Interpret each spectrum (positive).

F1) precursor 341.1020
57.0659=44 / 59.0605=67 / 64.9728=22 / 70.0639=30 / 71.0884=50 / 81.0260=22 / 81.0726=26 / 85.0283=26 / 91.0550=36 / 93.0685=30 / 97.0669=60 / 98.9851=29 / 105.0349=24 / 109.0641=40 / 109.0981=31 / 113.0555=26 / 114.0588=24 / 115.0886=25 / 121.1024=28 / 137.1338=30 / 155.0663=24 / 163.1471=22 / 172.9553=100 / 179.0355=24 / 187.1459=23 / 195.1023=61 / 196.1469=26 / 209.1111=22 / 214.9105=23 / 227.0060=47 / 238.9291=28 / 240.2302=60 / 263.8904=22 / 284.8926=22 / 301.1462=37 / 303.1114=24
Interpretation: By mass alone: 91.0550 C7H7+, 85.0283 C4H5O2+, 70.0639 C4H8N+, 59.0605 C2H7N2+. Retention time: 24.8 min.

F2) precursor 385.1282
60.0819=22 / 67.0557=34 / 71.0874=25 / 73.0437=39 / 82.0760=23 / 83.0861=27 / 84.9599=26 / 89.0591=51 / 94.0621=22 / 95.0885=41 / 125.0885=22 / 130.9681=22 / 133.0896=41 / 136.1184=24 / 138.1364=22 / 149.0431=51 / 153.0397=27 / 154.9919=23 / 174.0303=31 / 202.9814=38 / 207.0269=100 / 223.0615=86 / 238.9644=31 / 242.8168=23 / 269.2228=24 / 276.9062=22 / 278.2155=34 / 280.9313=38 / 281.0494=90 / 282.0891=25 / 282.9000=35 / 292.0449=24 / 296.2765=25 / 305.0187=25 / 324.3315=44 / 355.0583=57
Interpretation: Ion formula probably C21H21O7+. Some main peaks are unassigned, so the spectrum may be mixed. Retention time: 24.8 min.

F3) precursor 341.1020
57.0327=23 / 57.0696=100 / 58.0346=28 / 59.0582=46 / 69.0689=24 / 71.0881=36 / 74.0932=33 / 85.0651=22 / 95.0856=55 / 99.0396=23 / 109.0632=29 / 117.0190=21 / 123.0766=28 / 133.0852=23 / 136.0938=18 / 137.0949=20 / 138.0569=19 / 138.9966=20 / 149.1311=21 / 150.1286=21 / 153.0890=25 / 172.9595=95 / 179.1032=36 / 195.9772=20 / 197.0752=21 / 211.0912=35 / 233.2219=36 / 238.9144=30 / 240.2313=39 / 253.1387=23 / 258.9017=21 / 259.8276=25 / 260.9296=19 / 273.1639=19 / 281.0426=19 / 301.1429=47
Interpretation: Ion formula probably C19H17O6+. Some main peaks are unassigned, so the spectrum may be mixed. Retention time: 24.8 min.

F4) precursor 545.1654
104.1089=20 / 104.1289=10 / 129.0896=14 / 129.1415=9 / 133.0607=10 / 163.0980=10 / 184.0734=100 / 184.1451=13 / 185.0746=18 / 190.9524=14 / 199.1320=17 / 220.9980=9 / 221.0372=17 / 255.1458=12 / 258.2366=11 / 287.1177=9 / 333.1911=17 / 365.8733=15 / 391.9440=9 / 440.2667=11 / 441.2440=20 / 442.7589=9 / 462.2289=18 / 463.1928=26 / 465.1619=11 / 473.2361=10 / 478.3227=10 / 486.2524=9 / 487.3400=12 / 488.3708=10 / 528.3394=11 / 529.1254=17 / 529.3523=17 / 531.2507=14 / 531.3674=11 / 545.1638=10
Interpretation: Formula candidates: C24H34KN4O4S2+ (59% of fragment height). If right, neutral C24H34N4O4S2, [M+K]+. If C24H34KN4O4S2+: peaks explained: 463.1928 C24H32KN4OS+, 190.9524 C2H4KN2O4S+, 163.0980 C8H11N4+, 133.0607 C4H9N2O3+. Retention time: 24.9 min.

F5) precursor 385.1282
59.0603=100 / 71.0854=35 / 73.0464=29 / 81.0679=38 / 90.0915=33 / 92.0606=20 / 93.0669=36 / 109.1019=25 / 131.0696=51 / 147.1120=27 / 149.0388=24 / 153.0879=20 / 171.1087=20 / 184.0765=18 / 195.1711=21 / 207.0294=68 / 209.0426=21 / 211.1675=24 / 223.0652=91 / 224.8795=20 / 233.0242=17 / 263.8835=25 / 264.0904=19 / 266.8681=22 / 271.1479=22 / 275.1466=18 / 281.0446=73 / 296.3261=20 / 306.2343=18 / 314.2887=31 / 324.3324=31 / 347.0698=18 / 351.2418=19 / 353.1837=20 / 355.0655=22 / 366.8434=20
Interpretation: By mass alone: 147.1120 C6H15N2O2+, 90.0915 C4H12NO+, 71.0854 C5H11+, 59.0603 C2H7N2+. Retention time: 24.9 min.

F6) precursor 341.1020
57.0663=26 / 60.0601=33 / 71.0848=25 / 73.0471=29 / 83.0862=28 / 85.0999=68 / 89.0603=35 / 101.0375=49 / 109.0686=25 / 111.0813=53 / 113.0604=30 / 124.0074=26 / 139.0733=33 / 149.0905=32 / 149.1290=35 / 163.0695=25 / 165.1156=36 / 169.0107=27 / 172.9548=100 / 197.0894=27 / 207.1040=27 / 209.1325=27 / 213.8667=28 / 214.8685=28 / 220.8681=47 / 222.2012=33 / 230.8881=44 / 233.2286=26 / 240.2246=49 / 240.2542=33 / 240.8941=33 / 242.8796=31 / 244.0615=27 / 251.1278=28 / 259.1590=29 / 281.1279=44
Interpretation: Ion formula probably C19H17O6+. Some main peaks are unassigned, so the spectrum may be mixed. Retention time: 24.9 min.

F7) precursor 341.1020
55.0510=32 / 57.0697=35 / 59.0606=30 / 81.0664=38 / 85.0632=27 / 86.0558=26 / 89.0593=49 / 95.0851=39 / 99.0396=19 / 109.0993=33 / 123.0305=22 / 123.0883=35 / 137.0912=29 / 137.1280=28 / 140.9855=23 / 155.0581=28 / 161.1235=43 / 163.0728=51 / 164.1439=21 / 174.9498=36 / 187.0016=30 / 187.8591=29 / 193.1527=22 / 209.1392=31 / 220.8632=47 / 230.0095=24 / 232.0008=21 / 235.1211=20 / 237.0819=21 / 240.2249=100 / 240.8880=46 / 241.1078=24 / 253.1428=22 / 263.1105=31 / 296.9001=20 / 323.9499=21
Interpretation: By mass alone: 164.1439 C11H18N+, 95.0851 C7H11+, 89.0593 C4H9O2+, 59.0606 C2H7N2+, 57.0697 C4H9+. Retention time: 25.0 min.

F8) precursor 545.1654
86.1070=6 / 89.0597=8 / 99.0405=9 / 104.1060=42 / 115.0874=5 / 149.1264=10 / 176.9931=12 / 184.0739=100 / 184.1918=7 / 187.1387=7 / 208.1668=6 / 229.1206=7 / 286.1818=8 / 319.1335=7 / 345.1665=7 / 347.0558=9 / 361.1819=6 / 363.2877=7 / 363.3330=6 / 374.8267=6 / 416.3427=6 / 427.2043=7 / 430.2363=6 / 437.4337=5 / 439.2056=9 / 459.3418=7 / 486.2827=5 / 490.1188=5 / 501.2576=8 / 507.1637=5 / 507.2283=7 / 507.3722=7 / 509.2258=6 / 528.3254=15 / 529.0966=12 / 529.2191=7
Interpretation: By mass alone: 104.1060 C5H14NO+, 89.0597 C4H9O2+. Retention time: 25.0 min.

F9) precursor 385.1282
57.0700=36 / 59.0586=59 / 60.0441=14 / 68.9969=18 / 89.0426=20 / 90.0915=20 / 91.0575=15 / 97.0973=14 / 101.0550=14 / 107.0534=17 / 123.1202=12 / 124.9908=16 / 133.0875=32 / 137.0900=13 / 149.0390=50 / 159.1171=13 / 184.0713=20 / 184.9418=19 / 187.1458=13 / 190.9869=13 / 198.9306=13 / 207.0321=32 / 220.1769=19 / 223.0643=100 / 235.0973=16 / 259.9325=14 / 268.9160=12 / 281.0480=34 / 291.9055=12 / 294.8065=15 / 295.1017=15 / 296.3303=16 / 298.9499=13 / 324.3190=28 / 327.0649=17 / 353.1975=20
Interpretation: By mass alone: 159.1171 C12H15+, 90.0915 C4H12NO+, 60.0441 C2H6NO+, 57.0700 C4H9+. Retention time: 25.0 min.

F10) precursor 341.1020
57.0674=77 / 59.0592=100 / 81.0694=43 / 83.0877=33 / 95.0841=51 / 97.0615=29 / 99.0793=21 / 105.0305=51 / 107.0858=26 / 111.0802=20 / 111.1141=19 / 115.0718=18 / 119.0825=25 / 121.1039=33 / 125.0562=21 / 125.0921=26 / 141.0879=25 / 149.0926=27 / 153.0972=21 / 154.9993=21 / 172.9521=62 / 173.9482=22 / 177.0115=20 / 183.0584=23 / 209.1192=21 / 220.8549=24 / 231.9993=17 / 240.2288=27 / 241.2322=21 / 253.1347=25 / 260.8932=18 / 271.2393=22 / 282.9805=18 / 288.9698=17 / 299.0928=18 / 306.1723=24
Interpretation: By mass alone: 107.0858 C8H11+, 81.0694 C6H9+, 59.0592 C2H7N2+. Retention time: 25.0 min.

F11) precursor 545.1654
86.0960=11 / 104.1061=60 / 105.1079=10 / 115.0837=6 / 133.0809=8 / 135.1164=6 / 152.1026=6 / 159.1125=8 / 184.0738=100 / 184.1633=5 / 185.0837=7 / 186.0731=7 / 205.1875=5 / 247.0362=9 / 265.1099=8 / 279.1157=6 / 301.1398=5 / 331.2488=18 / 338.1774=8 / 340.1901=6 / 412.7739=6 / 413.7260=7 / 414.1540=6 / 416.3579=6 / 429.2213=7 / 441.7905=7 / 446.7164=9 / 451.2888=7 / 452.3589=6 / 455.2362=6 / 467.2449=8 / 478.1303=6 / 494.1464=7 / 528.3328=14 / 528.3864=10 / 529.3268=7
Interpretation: By mass alone: 135.1164 C10H15+, 104.1061 C5H14NO+, 86.0960 C5H12N+. Retention time: 25.1 min.

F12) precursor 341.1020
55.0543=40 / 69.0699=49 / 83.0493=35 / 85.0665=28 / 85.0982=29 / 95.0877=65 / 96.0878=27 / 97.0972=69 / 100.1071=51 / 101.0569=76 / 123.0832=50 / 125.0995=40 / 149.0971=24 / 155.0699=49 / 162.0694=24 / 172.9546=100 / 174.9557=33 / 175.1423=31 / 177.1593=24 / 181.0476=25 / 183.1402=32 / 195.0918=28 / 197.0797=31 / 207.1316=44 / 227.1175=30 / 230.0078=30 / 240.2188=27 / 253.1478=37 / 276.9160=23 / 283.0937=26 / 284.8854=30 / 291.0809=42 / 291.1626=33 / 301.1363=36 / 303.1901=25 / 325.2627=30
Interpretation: By mass alone: 83.0493 C5H7O+, 69.0699 C5H9+, 55.0543 C4H7+. Retention time: 25.1 min.

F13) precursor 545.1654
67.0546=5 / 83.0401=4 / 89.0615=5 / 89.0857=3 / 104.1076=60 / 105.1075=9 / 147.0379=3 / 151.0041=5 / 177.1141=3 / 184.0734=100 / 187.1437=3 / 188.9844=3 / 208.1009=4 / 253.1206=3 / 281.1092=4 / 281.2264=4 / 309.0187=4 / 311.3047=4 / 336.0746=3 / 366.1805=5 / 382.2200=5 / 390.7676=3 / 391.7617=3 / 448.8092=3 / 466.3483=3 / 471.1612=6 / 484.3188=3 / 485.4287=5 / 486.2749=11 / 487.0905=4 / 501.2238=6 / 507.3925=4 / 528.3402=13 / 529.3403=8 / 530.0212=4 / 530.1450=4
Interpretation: By mass alone: 104.1076 C5H14NO+, 67.0546 C5H7+. Retention time: 25.2 min.

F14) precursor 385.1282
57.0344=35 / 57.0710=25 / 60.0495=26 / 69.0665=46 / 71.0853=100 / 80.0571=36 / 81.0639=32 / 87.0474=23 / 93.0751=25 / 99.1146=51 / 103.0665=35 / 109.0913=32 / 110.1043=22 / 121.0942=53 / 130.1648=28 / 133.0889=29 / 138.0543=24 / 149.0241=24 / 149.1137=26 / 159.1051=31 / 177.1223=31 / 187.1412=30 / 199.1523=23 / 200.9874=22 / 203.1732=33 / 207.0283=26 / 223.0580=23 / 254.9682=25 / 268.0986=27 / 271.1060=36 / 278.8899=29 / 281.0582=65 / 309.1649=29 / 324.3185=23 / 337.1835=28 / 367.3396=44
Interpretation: Ion formula probably C21H21O7+. Some main peaks are unassigned, so the spectrum may be mixed. Retention time: 25.2 min.

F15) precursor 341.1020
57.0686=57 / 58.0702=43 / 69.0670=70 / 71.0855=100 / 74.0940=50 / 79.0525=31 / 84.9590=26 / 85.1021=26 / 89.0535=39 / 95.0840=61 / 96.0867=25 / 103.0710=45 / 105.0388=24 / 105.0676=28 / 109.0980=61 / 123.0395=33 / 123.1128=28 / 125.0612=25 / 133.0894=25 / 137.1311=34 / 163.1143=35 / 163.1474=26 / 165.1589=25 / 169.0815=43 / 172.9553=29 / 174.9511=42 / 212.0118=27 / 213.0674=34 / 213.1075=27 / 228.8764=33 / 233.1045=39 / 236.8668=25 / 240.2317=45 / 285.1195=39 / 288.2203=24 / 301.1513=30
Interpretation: By mass alone: 71.0855 C5H11+. Retention time: 25.2 min.

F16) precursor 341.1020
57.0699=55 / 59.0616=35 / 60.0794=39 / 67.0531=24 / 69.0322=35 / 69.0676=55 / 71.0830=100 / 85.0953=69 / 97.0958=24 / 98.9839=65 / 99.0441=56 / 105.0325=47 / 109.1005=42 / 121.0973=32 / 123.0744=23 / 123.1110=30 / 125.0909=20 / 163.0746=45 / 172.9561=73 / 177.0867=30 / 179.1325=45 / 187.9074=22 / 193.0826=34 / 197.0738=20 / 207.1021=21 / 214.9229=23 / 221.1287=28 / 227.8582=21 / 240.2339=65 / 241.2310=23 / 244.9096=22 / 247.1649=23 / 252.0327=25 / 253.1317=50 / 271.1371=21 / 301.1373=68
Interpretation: Ion formula probably C19H17O6+. Some main peaks are unassigned, so the spectrum may be mixed. Retention time: 25.3 min.

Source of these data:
Source: Homo sapiens
Acquired on: 6520 Quadrupole Time-of-Flight LC/MS
Study design: In vitro metabolism of curcumin by human liver microsomes, analysed by LC-MS to detect curcumin metabolites.
Preparation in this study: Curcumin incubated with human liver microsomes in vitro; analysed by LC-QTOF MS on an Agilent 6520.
Material: human liver microsomes
Treatment: curcumin
Setting: in vitro incubation
Project: curcumin metabolite by human liver microsomes in vitro
Repository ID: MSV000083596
